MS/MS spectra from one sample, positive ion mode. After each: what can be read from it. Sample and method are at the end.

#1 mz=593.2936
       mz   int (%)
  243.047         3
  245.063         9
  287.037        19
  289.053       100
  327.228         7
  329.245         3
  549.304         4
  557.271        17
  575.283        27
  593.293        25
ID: C29H46NaO11+; most likely C29H46O11 as [M+Na]+. No structure assigned. (p = 0.89). It comes off at 352 s.
Peaks:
- 245.063: C8H14NaO7+
- 287.037: C9H12NaO9+
- 289.053: C9H14NaO9+
- 327.228: C20H32NaO2+
- 549.304: C28H46NaO9+ (loss of CO2)
- 575.283: C29H44NaO10+ (loss of H2O)
- 593.293: C29H46NaO11+ (precursor)

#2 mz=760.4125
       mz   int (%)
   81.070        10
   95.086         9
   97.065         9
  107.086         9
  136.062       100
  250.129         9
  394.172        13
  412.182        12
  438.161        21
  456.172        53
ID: By mass alone: 107.086 C8H11+, 97.065 C6H9O+, 95.086 C7H11+, 81.070 C6H9+. It comes off at 352 s.

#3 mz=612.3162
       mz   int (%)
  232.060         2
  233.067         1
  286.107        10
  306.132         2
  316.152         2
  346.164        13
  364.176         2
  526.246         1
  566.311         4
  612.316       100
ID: Mass differences fit CH2O2 to 566.311. Candidate ion formulas, none certain: C34H46NO9+ (90% of fragment height). The first would be C34H45NO9 as [M+H]+. Under C34H46NO9+: fragments: 566.311 C33H44NO7+, 526.246 C29H36NO8+, 364.176 C19H26NO6+, 346.164 C19H24NO5+, 286.107 C16H16NO4+, 232.060 C12H10NO4+. It comes off at 352 s.

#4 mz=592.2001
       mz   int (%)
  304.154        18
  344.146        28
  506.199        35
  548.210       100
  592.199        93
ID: Mass differences fit CO2 to 548.210, C3H2O3 to 506.199. Candidate ion formulas, none certain: C21H39NO16P+ (100% of fragment height); C26H35NNaO13+ (100% of fragment height). It comes off at 351 s.

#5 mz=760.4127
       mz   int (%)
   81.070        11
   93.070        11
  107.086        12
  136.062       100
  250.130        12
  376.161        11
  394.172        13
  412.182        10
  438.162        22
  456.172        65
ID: By mass alone: 107.086 C8H11+, 93.070 C7H9+, 81.070 C6H9+. It comes off at 346 s.

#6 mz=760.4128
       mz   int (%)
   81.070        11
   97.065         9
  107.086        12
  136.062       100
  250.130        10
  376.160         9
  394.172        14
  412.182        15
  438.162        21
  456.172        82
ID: By mass alone: 107.086 C8H11+, 97.065 C6H9O+, 81.070 C6H9+. It comes off at 347 s.

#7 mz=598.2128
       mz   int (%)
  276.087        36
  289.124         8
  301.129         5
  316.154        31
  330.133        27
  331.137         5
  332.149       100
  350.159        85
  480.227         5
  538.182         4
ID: Composition C27H36NO14+; not identified further. A better scan would help confirm this. (p = 0.94). It comes off at 352 s.
Peaks:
- 276.087: C14H14NO5+
- 301.129: C14H21O7+
- 316.154: C18H22NO4+
- 330.133: C18H20NO5+
- 332.149: C18H22NO5+
- 350.159: C18H24NO6+

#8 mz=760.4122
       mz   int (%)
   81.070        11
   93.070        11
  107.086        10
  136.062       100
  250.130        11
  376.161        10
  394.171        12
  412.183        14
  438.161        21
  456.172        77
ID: By mass alone: 107.086 C8H11+, 93.070 C7H9+, 81.070 C6H9+. It comes off at 350 s.

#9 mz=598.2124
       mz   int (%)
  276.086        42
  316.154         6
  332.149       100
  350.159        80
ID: Composition C27H36NO14+; not identified further. A better scan would help confirm this. (p = 0.93). It comes off at 351 s.
Peaks:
- 276.086: C14H14NO5+
- 316.154: C18H22NO4+
- 332.149: C18H22NO5+
- 350.159: C18H24NO6+

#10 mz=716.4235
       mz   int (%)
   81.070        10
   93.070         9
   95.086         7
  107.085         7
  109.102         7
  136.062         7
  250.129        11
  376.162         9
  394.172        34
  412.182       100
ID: By mass alone: 109.102 C8H13+, 107.085 C8H11+, 95.086 C7H11+, 93.070 C7H9+, 81.070 C6H9+. Candidate ion formulas, none certain: C36H62NO13+ (96% of fragment height). It comes off at 353 s.

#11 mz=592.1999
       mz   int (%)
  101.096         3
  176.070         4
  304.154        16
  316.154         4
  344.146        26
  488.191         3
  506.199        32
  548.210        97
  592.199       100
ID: Mass differences fit CO2 to 548.210, C3H2O3 to 506.199. Candidate ion formulas, none certain: C32H34NO8S+ (86% of fragment height). It comes off at 352 s.

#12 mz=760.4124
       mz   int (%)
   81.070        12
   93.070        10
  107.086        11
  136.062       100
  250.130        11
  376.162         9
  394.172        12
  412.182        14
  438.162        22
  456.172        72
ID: By mass alone: 107.086 C8H11+, 93.070 C7H9+, 81.070 C6H9+. It comes off at 349 s.

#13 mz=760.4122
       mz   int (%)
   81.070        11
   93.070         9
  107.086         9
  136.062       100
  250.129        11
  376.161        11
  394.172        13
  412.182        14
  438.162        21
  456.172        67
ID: By mass alone: 107.086 C8H11+, 93.070 C7H9+, 81.070 C6H9+. It comes off at 351 s.

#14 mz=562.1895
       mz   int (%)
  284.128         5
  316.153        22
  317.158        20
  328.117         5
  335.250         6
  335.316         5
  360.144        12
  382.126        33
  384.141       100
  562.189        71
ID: Ion formula probably C25H33NNaO12+. Another ion of the same compound would help confirm this. (p = 0.90). It comes off at 353 s.
Peaks:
- 284.128: C17H18NO3+
- 382.126: C19H21NNaO6+
- 384.141: C19H23NNaO6+
- 562.189: C25H33NNaO12+ (precursor)

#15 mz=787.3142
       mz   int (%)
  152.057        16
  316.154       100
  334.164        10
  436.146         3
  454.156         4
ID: Composition C38H52NaO16+; not identified further. A better scan would help confirm this. It comes off at 352 s.

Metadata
Sample origin: Ptelea trifoliata
Instrument: Orbitrap Fusion
Sample: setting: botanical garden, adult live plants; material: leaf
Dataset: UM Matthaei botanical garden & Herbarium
